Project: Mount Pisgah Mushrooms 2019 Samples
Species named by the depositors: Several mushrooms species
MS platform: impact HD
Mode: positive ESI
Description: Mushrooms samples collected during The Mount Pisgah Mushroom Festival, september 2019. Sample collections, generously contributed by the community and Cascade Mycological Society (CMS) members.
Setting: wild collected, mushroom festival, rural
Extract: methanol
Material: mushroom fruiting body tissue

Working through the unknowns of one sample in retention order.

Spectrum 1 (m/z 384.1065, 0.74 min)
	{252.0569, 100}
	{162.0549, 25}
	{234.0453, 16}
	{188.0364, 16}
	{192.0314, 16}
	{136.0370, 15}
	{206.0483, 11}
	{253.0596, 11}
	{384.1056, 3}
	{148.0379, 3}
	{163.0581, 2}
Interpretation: Ranked ion formulas (unconfirmed): C16H22N3O4S2+ (score 0.15, explains 100%).

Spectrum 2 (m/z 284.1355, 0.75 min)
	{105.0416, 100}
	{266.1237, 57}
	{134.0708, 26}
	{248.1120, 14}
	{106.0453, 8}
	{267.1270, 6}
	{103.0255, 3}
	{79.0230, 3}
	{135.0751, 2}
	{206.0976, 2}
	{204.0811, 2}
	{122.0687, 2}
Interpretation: Precursor loses H2O to 266.1237. Ranked ion formulas (unconfirmed): C11H18N5O4+ (score 0.56, explains 59%); C10H22NO8+ (score 0.44, explains 48%). Top candidate: [M+H]+ of C11H17N5O4. If C11H18N5O4+: peaks explained: 266.1237 C11H16N5O3+, 134.0708 C7H8N3+.

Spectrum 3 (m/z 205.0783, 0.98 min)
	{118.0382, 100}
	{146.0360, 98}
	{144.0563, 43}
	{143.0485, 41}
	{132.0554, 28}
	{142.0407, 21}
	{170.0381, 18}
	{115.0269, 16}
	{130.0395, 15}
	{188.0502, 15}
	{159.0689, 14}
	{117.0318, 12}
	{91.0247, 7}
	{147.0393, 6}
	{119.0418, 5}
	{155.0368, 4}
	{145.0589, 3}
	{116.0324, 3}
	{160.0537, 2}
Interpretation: Precursor loses NH3 to 188.0502.

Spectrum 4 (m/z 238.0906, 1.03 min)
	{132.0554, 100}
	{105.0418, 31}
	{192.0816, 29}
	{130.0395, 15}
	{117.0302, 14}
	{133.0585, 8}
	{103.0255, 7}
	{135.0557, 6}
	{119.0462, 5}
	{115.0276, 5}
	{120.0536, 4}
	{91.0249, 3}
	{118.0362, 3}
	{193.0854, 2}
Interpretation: No annotation.

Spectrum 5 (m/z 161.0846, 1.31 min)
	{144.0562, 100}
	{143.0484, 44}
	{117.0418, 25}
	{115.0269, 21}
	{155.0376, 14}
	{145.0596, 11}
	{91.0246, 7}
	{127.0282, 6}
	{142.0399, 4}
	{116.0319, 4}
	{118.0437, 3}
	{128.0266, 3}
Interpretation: Likely calcium adduct ion: CaC6H17O2+.

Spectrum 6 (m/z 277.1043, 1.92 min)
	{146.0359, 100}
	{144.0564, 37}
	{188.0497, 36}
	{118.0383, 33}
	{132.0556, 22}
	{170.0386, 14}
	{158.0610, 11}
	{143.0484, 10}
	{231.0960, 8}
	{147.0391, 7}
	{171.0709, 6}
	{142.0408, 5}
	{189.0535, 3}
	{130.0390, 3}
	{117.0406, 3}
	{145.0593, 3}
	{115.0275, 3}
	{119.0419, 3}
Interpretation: Likely calcium adduct ion: CaC13H21N2S+.

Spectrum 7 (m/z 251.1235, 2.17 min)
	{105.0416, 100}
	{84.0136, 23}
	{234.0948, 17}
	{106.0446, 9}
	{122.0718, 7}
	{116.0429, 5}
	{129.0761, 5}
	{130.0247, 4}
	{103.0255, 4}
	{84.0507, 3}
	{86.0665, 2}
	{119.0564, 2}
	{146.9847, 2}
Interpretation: Ranked ion formulas (unconfirmed): C9H19N2O6+ (score 0.23, explains 36%).

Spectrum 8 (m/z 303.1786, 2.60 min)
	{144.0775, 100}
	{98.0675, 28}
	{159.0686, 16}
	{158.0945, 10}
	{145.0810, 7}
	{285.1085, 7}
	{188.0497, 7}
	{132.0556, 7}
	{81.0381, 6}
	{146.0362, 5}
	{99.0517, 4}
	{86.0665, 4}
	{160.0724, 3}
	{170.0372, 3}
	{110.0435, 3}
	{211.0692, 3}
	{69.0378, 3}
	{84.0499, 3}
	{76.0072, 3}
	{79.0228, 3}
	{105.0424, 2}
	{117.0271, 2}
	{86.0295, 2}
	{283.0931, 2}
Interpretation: Unassigned.

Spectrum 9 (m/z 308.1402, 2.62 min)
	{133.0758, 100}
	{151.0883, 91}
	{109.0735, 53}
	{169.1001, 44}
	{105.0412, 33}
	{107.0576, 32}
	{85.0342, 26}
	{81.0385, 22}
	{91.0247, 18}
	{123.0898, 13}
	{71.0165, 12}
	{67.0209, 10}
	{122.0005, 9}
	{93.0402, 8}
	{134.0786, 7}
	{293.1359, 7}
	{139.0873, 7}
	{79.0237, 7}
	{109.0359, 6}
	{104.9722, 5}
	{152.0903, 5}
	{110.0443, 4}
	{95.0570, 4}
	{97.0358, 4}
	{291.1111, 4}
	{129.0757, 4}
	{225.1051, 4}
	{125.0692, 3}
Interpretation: Small ions: 139.0873 C7H11N2O+, 133.0758 C8H9N2+.

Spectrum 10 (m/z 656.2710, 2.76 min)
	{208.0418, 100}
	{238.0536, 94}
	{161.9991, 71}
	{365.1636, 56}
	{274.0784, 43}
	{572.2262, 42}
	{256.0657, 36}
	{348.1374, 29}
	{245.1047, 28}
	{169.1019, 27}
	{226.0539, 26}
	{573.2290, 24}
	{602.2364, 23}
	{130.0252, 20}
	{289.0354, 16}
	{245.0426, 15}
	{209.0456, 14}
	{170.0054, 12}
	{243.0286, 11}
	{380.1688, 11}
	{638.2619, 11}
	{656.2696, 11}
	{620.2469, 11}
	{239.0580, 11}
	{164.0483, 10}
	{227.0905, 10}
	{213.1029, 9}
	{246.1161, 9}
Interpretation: Precursor loses 2 H2O to 620.2469, 3 H2O to 602.2364. Small ions: 169.1019 C13H13+.

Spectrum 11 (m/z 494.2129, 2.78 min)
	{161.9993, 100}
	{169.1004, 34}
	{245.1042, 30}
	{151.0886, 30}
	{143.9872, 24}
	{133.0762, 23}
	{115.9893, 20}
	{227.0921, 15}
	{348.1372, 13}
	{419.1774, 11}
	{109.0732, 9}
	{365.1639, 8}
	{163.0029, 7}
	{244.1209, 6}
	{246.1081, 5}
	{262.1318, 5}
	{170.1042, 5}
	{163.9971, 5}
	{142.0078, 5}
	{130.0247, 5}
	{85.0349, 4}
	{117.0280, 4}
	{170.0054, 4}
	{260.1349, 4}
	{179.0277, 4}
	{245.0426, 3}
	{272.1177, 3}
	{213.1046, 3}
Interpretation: Small ions: 169.1004 C13H13+, 133.0762 C8H9N2+.

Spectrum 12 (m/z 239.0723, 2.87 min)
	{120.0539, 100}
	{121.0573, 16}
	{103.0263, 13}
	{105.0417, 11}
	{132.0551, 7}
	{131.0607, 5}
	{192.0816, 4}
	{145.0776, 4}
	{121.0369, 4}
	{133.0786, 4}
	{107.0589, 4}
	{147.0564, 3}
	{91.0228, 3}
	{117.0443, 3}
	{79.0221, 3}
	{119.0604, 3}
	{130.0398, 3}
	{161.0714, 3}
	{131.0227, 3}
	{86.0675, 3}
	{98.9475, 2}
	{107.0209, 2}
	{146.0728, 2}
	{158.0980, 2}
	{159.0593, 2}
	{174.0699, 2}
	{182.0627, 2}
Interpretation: Small ions: 132.0551 C7H6N3+.

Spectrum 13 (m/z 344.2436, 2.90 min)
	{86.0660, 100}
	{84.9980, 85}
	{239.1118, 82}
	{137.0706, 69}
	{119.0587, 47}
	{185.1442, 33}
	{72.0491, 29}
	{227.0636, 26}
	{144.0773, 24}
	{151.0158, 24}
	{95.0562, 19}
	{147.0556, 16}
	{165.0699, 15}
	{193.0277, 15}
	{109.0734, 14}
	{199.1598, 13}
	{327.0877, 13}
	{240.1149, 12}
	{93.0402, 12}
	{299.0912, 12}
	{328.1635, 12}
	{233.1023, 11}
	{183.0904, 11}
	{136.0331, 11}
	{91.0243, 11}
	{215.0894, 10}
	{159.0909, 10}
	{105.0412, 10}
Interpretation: Small ions: 159.0909 C10H11N2+.

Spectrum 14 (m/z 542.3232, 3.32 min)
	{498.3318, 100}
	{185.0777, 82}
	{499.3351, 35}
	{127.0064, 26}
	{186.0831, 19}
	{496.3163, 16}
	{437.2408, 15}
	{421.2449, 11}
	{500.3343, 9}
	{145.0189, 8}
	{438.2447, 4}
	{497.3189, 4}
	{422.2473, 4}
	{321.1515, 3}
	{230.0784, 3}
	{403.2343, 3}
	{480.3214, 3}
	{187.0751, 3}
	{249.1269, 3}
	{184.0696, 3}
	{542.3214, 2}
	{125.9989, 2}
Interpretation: Precursor loses CO2 to 498.3318, CH2O2 to 496.3163.

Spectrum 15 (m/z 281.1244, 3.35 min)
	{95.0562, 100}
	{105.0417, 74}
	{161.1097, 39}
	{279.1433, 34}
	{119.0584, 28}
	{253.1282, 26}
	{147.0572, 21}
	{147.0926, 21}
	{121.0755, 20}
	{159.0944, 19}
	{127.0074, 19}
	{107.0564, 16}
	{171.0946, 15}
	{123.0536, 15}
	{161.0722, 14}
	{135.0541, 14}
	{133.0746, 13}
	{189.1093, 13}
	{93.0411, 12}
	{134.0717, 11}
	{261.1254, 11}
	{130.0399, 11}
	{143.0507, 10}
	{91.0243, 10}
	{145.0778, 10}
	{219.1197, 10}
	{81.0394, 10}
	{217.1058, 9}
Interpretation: Precursor loses CO to 253.1282. Small ions: 130.0399 C7H4N3+, 121.0755 C7H9N2+.

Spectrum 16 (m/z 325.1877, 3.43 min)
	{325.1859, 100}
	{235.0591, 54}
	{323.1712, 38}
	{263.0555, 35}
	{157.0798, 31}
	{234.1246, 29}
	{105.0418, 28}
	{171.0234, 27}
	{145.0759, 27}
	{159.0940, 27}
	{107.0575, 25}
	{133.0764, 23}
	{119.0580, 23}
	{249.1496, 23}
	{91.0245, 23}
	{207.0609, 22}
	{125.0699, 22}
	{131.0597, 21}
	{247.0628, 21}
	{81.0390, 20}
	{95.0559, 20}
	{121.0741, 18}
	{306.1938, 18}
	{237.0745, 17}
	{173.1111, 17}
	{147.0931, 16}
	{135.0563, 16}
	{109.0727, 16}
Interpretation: Precursor loses C3H9NO2 to 234.1246. Small ions: 145.0759 C9H9N2+, 133.0764 C8H9N2+, 131.0597 C8H7N2+.

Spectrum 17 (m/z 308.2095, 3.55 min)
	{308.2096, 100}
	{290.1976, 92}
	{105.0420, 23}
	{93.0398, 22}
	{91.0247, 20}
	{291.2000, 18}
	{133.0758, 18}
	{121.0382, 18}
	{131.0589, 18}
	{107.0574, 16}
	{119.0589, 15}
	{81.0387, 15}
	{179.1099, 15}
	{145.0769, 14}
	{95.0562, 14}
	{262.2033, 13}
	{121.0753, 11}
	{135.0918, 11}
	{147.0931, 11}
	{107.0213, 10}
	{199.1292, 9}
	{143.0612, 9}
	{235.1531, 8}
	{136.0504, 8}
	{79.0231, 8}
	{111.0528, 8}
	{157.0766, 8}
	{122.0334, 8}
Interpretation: Precursor loses H2O to 290.1976, CH2O2 to 262.2033. Small ions: 135.0918 C8H11N2+, 133.0758 C8H9N2+, 121.0753 C7H9N2+. Ranked ion formulas (unconfirmed): C15H26N5O2+ (score 0.09, explains 34%).

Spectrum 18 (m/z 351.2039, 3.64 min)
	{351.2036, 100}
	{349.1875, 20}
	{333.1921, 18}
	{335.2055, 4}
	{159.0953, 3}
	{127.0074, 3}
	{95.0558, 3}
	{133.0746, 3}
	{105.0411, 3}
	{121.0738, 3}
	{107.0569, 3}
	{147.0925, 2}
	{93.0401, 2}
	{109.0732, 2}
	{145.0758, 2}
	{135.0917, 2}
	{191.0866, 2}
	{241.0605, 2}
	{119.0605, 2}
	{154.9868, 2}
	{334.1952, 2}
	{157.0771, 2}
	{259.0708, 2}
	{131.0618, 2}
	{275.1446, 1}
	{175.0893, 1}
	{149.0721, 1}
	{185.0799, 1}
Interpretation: Precursor loses H2O to 333.1921. Ranked ion formulas (unconfirmed): C17H27N4O4+ (score 0.63, explains 57%). Top candidate: [M+H]+ of C17H26N4O4. If C17H27N4O4+: peaks explained: 333.1921 C17H25N4O3+, 191.0866 C15H11+, 185.0799 C9H13O4+, 147.0925 C9H11N2+, 145.0758 C9H9N2+, 135.0917 C8H11N2+, 119.0605 C7H7N2+.

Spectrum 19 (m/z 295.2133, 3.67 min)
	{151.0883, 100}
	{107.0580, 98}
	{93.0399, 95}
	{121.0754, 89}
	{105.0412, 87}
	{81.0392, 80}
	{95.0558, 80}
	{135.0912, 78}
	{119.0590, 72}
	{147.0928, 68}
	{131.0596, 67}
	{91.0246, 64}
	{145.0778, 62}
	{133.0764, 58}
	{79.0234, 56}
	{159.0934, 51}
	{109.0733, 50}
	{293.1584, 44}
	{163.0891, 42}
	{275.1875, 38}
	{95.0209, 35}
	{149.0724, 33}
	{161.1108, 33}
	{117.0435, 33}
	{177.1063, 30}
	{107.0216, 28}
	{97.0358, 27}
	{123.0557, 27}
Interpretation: Small ions: 135.0912 C8H11N2+, 133.0764 C8H9N2+, 131.0596 C8H7N2+, 123.0557 C6H7N2O+, 121.0754 C7H9N2+.
